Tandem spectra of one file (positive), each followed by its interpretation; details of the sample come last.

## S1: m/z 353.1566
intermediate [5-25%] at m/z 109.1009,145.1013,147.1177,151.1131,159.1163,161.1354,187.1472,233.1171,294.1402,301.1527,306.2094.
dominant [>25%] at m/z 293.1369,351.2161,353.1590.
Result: By mass alone: 159.1163 C12H15+, 109.1009 C8H13+. It comes off at 199 s.

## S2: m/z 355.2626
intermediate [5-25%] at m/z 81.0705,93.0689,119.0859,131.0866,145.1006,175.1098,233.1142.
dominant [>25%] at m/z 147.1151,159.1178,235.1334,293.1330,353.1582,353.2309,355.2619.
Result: Composition C24H35O2+; not identified further. A better scan would help confirm this. Some main peaks are unassigned, so the spectrum may be mixed. It comes off at 198 s.

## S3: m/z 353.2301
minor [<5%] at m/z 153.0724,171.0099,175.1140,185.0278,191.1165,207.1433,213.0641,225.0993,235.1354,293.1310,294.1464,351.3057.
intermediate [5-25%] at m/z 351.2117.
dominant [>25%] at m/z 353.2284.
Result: Not annotated. It comes off at 196 s.

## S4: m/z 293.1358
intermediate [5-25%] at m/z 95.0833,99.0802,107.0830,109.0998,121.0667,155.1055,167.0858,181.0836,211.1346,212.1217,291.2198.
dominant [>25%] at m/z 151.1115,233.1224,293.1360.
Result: Tentative composition C14H22NaO5+. A better scan would help confirm this. It comes off at 198 s.

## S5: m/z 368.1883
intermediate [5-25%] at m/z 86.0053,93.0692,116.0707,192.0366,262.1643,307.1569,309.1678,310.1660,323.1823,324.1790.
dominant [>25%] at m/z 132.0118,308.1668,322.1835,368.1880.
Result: Tentative composition C19H30NO4S+. A better scan would help confirm this. It comes off at 201 s.
Fragment ions: 322.1835 C18H28NO2S+ (loss of CH2O2); 308.1668 C17H26NO2S+ (loss of C2H4O2); 132.0118 C4H6NO2S+; 116.0707 C5H10NO2+; 93.0692 C7H9+; 86.0053 C3H4NS+

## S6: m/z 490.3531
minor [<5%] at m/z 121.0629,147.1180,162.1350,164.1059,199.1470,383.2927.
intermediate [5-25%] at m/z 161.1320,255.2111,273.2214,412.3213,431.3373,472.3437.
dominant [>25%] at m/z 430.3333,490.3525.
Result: Composition C29H48NO5+; not identified further. It comes off at 198 s.

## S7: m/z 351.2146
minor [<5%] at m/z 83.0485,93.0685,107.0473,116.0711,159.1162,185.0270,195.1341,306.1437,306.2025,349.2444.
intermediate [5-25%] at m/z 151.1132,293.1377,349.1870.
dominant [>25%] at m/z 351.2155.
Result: By mass alone: 159.1162 C12H15+, 83.0485 C5H7O+. It comes off at 200 s.

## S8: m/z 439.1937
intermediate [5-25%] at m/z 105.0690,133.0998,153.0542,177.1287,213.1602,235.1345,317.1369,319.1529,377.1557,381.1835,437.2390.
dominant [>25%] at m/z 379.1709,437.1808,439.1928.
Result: Tentative composition C20H32NaO9+. It comes off at 200 s.
Fragment ions: 439.1928 C20H32NaO9+ (precursor); 379.1709 C18H28NaO7+ (loss of C2H4O2); 377.1557 C18H26NaO7+ (loss of C2H6O2); 319.1529 C18H23O5+; 317.1369 C18H21O5+; 153.0542 C8H9O3+; 133.0998 C10H13+; 105.0690 C8H9+

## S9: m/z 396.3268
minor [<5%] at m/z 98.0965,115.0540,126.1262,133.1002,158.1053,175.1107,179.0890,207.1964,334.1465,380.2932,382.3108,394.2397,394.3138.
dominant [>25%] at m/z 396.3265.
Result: By mass alone: 115.0540 C9H7+, 98.0965 C6H12N+. It comes off at 195 s.

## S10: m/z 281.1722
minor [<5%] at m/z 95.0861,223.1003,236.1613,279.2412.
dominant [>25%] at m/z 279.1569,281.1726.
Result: Composition C14H26NaO4+; not identified further. This ion alone may not settle the call. It comes off at 191 s.

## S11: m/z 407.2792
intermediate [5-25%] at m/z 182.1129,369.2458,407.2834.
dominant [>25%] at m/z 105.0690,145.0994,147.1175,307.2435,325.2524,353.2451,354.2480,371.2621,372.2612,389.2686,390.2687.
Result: Composition C24H39O5+; not identified further. It comes off at 199 s.

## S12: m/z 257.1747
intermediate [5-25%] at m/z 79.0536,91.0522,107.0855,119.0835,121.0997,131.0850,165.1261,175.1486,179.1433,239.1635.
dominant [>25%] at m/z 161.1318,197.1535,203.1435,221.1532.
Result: C14H25O4+; most likely C14H24O4 as [M+H]+. No structure assigned. It comes off at 193 s.
Fragment ions: 239.1635 C14H23O3+ (loss of H2O); 221.1532 C14H21O2+ (loss of 2 H2O); 197.1535 C12H21O2+ (loss of C2H4O2); 179.1433 C12H19O+ (loss of C2H6O3); 165.1261 C11H17O+ (loss of C3H8O3); 161.1318 C12H17+ (loss of C2H8O4); 131.0850 C10H11+; 107.0855 C8H11+; 79.0536 C6H7+

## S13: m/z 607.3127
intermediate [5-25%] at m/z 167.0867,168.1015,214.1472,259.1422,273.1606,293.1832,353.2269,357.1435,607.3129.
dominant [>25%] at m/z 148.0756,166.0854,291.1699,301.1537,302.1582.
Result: C33H43N4O7+; most likely C33H42N4O7 as [M+H]+. No structure assigned. Likely class: Tetrapyrroles and derivatives. It comes off at 196 s.
Fragment ions: 357.1435 C19H21N2O5+; 353.2269 C15H33N2O7+; 301.1537 C17H21N2O3+; 291.1699 C16H23N2O3+; 168.1015 C9H14NO2+; 166.0854 C9H12NO2+; 148.0756 C9H10NO+

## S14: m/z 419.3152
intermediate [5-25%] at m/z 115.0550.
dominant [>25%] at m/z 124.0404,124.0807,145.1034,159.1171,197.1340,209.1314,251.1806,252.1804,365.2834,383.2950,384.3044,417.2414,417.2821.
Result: Tentative composition C26H43O4+. Some main peaks are unassigned, so the spectrum may be mixed. It comes off at 198 s.

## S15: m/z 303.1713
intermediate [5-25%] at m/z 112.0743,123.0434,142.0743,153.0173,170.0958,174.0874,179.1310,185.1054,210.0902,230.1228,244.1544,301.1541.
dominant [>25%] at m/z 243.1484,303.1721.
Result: Precursor loses C2H4O2 to 243.1484. By mass alone: 170.0958 C12H12N+, 123.0434 C7H7O2+. It comes off at 199 s.

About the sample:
Organism: Homo sapiens
Mass spectrometer: maXis
Run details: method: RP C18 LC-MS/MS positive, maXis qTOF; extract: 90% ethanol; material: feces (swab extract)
Title: AMG 500 antibiotics 09222016
MassIVE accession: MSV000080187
